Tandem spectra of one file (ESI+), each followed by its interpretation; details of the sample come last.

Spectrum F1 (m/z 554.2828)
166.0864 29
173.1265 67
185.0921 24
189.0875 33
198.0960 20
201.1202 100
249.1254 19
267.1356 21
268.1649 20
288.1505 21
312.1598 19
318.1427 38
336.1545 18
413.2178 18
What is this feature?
Best ion formula, uncertain: C25H40N5O9+. This scan alone may not settle the call. Retention 3.2 min.
Peak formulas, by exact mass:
  166.0864 = C9H12NO2+
  185.0921 = C8H13N2O3+
  189.0875 = C7H13N2O4+
  198.0960 = C6H16NO6+
  249.1254 = C16H15N3+•
  267.1356 = C16H17N3O+•
  268.1649 = C13H22N3O3+
  312.1598 = C19H22NO3+
  318.1427 = C16H20N3O4+
  336.1545 = C16H22N3O5+

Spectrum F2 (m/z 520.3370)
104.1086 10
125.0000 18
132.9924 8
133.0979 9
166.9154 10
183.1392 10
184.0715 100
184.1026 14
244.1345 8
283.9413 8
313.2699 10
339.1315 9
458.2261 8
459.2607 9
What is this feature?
Composition C26H51NO7P+; not identified further. This scan alone may not settle the call. Retention 5.8 min.

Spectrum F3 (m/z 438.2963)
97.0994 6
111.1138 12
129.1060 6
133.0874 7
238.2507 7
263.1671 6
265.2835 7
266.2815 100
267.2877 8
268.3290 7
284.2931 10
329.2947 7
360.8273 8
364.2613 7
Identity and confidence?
Best ion formula, uncertain: C21H45NO6P+. This scan alone may not settle the call. Retention 6.2 min.

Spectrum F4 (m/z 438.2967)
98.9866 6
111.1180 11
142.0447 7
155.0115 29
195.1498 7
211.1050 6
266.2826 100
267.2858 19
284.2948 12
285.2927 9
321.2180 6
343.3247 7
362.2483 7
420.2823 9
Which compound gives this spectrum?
A weak lead: LPE O-16:1, C21H44NO6P, [M+H]+. Retention 6.3 min.
Peak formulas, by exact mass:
  266.2826 = C18H36N+
  284.2948 = C18H38NO+
  321.2180 = C16H34O4P+

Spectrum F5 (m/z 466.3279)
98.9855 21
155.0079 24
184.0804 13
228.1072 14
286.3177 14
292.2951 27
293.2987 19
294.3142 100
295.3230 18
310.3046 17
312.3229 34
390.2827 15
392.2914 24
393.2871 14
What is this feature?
Best ion formula, uncertain: C23H49NO6P+. Retention 6.6 min.

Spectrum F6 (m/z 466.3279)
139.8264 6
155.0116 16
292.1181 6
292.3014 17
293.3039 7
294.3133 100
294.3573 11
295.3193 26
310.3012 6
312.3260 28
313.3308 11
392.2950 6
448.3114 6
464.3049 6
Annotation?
Likely the lipid LPE O-18:1 (C23H48NO6P, [M+H]+). Retention 6.7 min.
Peak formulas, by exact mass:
  292.3014 = C20H38N+
  294.3133 = C20H40N+
  312.3260 = C20H42NO+

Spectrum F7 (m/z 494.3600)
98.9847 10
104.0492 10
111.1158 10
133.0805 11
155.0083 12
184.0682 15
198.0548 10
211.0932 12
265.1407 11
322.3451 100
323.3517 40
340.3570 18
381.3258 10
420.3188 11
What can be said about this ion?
A weak lead: LPE O-20:1, C25H52NO6P, [M+H]+. This scan alone may not settle the call. Retention 7.4 min.
Peak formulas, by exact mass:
  98.9847 = H4O4P+
  104.0492 = C7H6N+
  111.1158 = C8H15+
  322.3451 = C22H44N+
  340.3570 = C22H46NO+

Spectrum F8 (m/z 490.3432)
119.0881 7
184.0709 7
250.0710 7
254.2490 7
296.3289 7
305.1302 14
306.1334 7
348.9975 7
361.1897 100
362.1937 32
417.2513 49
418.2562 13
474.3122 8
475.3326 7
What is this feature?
Best ion formula, uncertain: C31H44N3O2+. Retention 8.7 min.
Peak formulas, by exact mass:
  254.2490 = C16H32NO+
  361.1897 = C23H25N2O2+
  417.2513 = C27H33N2O2+ loss of C4H11N
  474.3122 = C30H40N3O2+ loss of CH4

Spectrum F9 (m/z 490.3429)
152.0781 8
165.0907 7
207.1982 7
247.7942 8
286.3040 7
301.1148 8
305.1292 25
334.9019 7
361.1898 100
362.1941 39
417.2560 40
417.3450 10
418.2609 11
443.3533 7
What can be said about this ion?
Best ion formula, uncertain: C31H44N3O2+. Retention 8.9 min.
Peak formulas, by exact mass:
  165.0907 = C10H13O2+
  305.1292 = C19H17N2O2+
  361.1898 = C23H25N2O2+
  417.2560 = C27H33N2O2+ loss of C4H11N

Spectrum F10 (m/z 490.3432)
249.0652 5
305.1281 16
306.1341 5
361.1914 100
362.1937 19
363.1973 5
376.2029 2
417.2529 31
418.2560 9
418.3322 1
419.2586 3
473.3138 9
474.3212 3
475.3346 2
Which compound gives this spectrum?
Best ion formula, uncertain: C29H49NO3P+. Retention 9.0 min.
Chance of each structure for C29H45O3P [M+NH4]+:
  CC(C)(C)c1ccc(OP(C)(=O)Oc2ccc(C(C)(C)C)cc2C(C)(C)C)c(C(C)(C)C)c1 (24%)
  bis(2,4-ditert-butylphenyl) methyl phosphite, COP(Oc1ccc(C(C)(C)C)cc1C(C)(C)C)Oc1ccc(C(C)(C)C)cc1C(C)(C)C (7%)
  other (69%)
Peak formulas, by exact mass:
  305.1281 = C17H22O3P+
  361.1914 = C21H30O3P+
  417.2529 = C25H38O3P+ loss of C4H11N

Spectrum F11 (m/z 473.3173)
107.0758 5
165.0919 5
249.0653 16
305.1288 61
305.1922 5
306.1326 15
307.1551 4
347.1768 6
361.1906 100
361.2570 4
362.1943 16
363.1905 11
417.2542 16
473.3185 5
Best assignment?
Likely formula C29H45O3P ([M+H]+, ion C29H46O3P+). Retention 9.0 min.
Chance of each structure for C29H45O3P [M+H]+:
  CC(C)(C)c1ccc(OP(C)(=O)Oc2ccc(C(C)(C)C)cc2C(C)(C)C)c(C(C)(C)C)c1 (25%)
  bis(2,4-ditert-butylphenyl) methyl phosphite, COP(Oc1ccc(C(C)(C)C)cc1C(C)(C)C)Oc1ccc(C(C)(C)C)cc1C(C)(C)C (14%)
  Cc1cc(C(C)(C)C)c(OP(O)Oc2ccc(C(C)(C)C)cc2C(C)(C)C)c(C(C)(C)C)c1 (11%)
  other (50%)
Peak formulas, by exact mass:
  305.1288 = C17H22O3P+
  347.1768 = C20H28O3P+
  361.1906 = C21H30O3P+
  417.2542 = C25H38O3P+ loss of C4H8
  473.3185 = C29H46O3P+ precursor

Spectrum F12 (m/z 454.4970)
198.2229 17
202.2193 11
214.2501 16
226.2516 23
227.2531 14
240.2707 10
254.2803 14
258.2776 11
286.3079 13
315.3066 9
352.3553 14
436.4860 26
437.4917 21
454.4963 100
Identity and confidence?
Best ion formula, uncertain: C30H64NO+. Retention 9.4 min.

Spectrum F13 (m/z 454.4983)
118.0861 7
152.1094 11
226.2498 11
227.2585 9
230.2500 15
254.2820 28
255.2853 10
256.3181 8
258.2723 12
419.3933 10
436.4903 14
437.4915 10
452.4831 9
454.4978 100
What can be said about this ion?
Best ion formula, uncertain: C30H64NO+. This scan alone may not settle the call. Retention 9.4 min.

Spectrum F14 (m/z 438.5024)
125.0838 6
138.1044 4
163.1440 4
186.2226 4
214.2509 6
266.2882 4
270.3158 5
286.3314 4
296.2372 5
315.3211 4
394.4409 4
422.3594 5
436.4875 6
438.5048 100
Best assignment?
Best ion formula, uncertain: C30H64N+. Retention 9.9 min.

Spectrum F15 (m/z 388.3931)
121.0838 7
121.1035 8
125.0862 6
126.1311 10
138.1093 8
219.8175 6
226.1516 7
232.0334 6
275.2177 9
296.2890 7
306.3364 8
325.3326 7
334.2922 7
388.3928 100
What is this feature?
Best ion formula, uncertain: C27H50N+. This scan alone may not settle the call. Retention 10.0 min.

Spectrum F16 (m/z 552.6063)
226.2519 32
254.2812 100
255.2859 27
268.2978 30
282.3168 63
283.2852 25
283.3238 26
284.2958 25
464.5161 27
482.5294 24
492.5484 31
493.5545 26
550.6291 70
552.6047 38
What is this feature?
No confident formula. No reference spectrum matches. Retention 10.3 min.

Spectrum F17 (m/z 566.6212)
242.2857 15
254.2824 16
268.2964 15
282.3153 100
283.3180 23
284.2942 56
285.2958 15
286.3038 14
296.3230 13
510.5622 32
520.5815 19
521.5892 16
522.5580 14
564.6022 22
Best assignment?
Candidate ion formulas, none certain: C38H80NO+ (score 0.43, explains 44%). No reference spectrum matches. Retention 10.7 min.

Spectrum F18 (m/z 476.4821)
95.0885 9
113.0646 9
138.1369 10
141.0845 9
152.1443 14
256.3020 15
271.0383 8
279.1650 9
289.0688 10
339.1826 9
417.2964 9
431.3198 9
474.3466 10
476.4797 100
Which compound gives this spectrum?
Best ion formula, uncertain: C30H63NNaO+. This ion alone may not settle the call. Retention 10.8 min.

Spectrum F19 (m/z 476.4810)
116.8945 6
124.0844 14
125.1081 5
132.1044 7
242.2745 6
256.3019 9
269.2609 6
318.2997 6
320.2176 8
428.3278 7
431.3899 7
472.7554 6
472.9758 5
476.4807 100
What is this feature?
Best ion formula, uncertain: C30H63NNaO+. This ion alone may not settle the call. Retention 11.1 min.

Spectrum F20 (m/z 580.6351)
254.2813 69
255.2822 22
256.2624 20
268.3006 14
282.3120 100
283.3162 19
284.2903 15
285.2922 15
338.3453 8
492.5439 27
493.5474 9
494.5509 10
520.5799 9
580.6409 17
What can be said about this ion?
Best ion formula, uncertain: C39H82NO+. This scan alone may not settle the call. Some main peaks are unassigned, so the spectrum may be mixed. Retention 11.1 min.

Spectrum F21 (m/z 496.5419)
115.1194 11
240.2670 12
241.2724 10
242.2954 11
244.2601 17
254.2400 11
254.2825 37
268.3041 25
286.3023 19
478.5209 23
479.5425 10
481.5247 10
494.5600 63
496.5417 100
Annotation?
Best ion formula, uncertain: C33H70NO+. This scan alone may not settle the call. Retention 11.1 min.

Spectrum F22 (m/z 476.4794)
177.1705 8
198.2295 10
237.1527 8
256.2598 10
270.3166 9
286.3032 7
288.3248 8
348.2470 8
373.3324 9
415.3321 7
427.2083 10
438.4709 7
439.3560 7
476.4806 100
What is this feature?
Best ion formula, uncertain: C30H63NNaO+. This ion alone may not settle the call. Retention 11.1 min.

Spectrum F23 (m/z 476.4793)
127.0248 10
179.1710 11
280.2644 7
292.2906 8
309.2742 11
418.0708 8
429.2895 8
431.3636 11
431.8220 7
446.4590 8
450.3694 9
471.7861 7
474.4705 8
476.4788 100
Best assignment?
Best ion formula, uncertain: C30H63NNaO+. This ion alone may not settle the call. Retention 11.2 min.

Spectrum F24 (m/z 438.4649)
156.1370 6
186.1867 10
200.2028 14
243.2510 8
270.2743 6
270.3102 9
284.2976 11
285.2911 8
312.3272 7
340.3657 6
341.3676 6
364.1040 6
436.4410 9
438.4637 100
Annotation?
Best ion formula, uncertain: C29H60NO+. This scan alone may not settle the call. Retention 11.4 min.

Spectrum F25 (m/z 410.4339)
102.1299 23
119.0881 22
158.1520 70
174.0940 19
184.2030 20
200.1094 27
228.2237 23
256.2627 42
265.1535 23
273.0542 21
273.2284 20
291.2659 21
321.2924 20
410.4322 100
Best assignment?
Best ion formula, uncertain: C27H56NO+. This scan alone may not settle the call. Some main peaks are unassigned, so the spectrum may be mixed. Retention 11.4 min.

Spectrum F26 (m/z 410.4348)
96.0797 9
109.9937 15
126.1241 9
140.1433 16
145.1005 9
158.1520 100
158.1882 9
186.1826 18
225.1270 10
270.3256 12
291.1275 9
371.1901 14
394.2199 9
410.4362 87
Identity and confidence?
Best ion formula, uncertain: C27H56NO+. This scan alone may not settle the call. Some main peaks are unassigned, so the spectrum may be mixed. Retention 11.4 min.

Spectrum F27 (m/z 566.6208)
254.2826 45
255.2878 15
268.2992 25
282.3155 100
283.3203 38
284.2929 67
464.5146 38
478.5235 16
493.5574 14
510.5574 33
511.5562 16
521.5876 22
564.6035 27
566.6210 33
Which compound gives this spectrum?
Neutral losses: C4H8 to 510.5574. Candidate ion formulas, none certain: C38H80NO+ (score 0.40, explains 61%). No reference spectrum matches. Retention 12.3 min.

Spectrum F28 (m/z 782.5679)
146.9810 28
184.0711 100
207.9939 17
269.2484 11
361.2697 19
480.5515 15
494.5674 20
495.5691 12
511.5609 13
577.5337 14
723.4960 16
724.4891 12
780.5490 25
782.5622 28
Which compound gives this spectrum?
Best ion formula, uncertain: C44H81NO8P+. Retention 13.0 min.

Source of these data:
Source given for the study: Pseudomonas aeruginosa group
Instrument: maXis
Study design: Sputum samples from people with cystic fibrosis, healthy controls and a control group were grown in artificial media mimicking the CF lung at different pH values. The design tests how medium pH affects the metabolome of the resulting cultures. Raw sputum samples are also included.
Material: sputum (uncultured)
Data set: WinCF pH Experiments
Keywords: cystic fibrosis
